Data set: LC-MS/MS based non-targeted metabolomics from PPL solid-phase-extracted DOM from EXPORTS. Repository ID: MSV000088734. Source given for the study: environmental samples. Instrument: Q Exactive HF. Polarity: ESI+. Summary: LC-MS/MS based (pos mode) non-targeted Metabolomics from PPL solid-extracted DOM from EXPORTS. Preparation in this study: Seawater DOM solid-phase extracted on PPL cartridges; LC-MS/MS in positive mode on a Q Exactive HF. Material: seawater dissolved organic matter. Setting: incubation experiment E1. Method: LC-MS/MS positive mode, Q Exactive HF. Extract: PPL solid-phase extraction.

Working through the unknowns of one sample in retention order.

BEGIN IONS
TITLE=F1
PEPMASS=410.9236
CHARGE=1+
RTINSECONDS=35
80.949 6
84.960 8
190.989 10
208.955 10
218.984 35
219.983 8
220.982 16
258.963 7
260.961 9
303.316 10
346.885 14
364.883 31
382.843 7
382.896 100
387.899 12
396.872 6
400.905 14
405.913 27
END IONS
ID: Likely inorganic or metal-containing ion. Confidence 0.80.

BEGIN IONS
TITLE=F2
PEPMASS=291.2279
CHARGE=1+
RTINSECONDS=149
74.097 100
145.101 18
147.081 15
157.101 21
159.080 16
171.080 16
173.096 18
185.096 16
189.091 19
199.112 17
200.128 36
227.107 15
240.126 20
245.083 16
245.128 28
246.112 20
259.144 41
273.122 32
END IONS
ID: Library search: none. No confident formula. Low-mass fragments fit 74.097 C4H12N+.

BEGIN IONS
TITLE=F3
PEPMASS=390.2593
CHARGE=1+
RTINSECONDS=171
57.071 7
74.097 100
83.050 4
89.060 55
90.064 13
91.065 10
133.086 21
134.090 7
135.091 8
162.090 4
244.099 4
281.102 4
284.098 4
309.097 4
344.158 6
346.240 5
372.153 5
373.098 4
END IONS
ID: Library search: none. Tentative formulas, best first: C18H36N3O6+ (39% of fragment height). Low-mass fragments fit 133.086 C6H13O3+, 89.060 C4H9O2+, 74.097 C4H12N+. Commonly read as 133.086 (polyethylene glycol unit), 89.060 (polyethylene glycol unit), though other structures fit.

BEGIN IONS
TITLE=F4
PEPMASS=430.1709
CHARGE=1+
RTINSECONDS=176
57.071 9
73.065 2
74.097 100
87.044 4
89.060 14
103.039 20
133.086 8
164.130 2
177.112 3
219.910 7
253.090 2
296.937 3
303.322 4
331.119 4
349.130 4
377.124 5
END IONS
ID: Ion formula probably C19H28NO10+. Another ion of the same compound would help confirm this. Confidence 0.75.
Fragment ions: 377.124 = C19H21O8+ (2 H2O + NH3 lost); 349.130 = C18H21O7+ (CH7NO3 lost); 133.086 = C6H13O3+; 103.039 = C4H7O3+; 89.060 = C4H9O2+; 57.071 = C4H9+

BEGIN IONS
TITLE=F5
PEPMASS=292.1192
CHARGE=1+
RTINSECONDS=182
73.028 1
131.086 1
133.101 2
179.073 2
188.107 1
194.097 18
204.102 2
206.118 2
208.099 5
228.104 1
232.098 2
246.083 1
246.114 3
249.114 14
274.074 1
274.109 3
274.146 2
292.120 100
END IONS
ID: Probably not a sample metabolite as such: calcium adduct ion, CaC12H23NO3Na+. Confidence 0.50.

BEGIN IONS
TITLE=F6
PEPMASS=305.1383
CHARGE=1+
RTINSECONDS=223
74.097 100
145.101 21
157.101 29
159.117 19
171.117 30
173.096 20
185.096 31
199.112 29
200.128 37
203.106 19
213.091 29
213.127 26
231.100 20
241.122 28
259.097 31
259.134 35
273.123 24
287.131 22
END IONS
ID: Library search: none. No confident formula. Mass differences fit CH2O2 to 259.134, C2H6O to 259.097, CH2O2 + H2O to 241.122, C5H8O4 to 173.096. Low-mass fragments fit 159.117 C12H15+, 157.101 C12H13+, 74.097 C4H12N+.

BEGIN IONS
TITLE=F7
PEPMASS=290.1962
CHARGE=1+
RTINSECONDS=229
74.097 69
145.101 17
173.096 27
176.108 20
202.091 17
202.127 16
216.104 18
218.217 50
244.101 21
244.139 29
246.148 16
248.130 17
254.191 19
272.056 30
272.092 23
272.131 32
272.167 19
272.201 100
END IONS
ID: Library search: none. No confident formula. Low-mass fragments fit 74.097 C4H12N+.

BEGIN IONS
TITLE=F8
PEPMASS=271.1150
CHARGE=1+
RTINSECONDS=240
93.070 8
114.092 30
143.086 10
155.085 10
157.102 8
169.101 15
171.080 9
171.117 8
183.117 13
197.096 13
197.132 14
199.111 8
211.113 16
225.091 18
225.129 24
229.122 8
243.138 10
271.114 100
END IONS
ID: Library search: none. No confident formula. Low-mass fragments fit 171.117 C13H15+, 157.102 C12H13+, 143.086 C11H11+, 114.092 C6H12NO+, 93.070 C7H9+.

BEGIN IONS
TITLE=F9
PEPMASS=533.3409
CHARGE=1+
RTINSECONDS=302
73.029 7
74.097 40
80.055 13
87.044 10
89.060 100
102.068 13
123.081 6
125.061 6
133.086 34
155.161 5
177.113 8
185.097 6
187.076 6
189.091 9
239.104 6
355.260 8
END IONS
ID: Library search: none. No confident formula. Low-mass fragments fit 133.086 C6H13O3+, 125.061 C7H9O2+, 123.081 C8H11O+, 89.060 C4H9O2+, 87.044 C4H7O2+, 74.097 C4H12N+, 73.029 C3H5O2+. Commonly read as 133.086 (polyethylene glycol unit), 89.060 (polyethylene glycol unit), though other structures fit.

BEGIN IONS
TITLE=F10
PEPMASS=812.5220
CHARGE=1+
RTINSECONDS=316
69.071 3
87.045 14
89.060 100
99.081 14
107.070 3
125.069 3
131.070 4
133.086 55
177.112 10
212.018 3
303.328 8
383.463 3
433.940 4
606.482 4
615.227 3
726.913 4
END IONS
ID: Ion C36H78NO18+, likely [M+NH4]+ of C36H74O18; structure open. Class: Organooxygen compounds. Confidence 0.88.
Chance of each structure for C36H74O18 [M+NH4]+: CCC(COCCOCCOCCOCCOCCO)(COCCOCCOCCOCCOCCO)COCCOCCOCCOCCOCCO (0.30); CCC(COCCOCCOCCOCCO)(COCCOCCOCCOCCO)COCCOCCOCCOCCOCCOCCOCCO (in silico) (0.05); CCC(CO)(COCCOCCOCCOCCOCCOCCOCCO)COCCOCCOCCOCCOCCOCCOCCOCCO (in silico) (0.04); other (0.61)
Fragment ions: 177.112 = C8H17O4+; 133.086 = C6H13O3+; 99.081 = C6H11O+; 89.060 = C4H9O2+; 87.045 = C4H7O2+

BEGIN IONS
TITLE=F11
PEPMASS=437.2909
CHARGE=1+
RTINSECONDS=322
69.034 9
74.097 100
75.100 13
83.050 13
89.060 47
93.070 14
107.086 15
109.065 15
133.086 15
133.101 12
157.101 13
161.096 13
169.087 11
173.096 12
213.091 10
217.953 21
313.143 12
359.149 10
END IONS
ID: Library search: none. No confident formula. Low-mass fragments fit 169.087 C9H13O3+, 161.096 C11H13O+, 133.101 C10H13+, 109.065 C7H9O+, 107.086 C8H11+, 93.070 C7H9+, 89.060 C4H9O2+, 83.050 C5H7O+, 74.097 C4H12N+. Commonly read as 89.060 (polyethylene glycol unit), though other structures fit.

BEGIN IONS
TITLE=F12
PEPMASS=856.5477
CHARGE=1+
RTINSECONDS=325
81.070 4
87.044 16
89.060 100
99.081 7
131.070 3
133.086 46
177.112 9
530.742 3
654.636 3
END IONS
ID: Ion formula probably C38H82NO19+. Class: Organooxygen compounds. Confidence 0.66.
Chance of each structure for C38H78O19 [M+NH4]+: CCC(CO)(COCCOCCOCCOCCOCCOCCOCCOCCO)COCCOCCOCCOCCOCCOCCOCCOCCO (in silico) (0.08); OCCOCCOCCOCCOCCOCCOCCOCCOCCCCOCCOCCOCCOCCOCCOCCOCCOCCOCCO (0.04); other (0.88)
Fragment ions: 177.112 = C8H17O4+; 133.086 = C6H13O3+; 99.081 = C6H11O+; 89.060 = C4H9O2+; 87.044 = C4H7O2+

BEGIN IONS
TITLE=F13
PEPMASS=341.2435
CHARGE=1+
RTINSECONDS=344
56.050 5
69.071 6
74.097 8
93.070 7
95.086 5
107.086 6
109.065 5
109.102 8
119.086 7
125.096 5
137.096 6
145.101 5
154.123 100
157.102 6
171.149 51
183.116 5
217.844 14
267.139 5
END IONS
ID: Ion formula probably C18H33N2O4+. Confidence 0.60.
Fragment ions: 171.149 = C9H19N2O+; 157.102 = C12H13+; 154.123 = C9H16NO+; 145.101 = C11H13+; 137.096 = C9H13O+; 125.096 = C8H13O+; 119.086 = C9H11+; 109.102 = C8H13+; 109.065 = C7H9O+; 107.086 = C8H11+; 95.086 = C7H11+; 93.070 = C7H9+; 74.097 = C4H12N+; 69.071 = C5H9+; 56.050 = C3H6N+

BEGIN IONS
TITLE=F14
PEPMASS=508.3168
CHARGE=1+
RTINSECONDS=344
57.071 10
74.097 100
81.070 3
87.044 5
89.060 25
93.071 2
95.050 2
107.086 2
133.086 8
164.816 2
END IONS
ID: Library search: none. Tentative formulas, best first: C30H42N3O4+ (74% of fragment height). Low-mass fragments fit 133.086 C6H13O3+, 89.060 C4H9O2+, 87.044 C4H7O2+, 74.097 C4H12N+. Commonly read as 89.060 (polyethylene glycol unit), though other structures fit.

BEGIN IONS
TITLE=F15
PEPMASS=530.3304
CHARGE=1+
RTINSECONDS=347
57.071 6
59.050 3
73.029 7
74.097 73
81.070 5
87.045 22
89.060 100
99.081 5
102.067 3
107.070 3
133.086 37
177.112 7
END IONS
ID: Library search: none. No confident formula. Low-mass fragments fit 133.086 C6H13O3+, 99.081 C6H11O+, 89.060 C4H9O2+, 87.045 C4H7O2+, 74.097 C4H12N+, 73.029 C3H5O2+. Commonly read as 133.086 (polyethylene glycol unit), 89.060 (polyethylene glycol unit), though other structures fit.
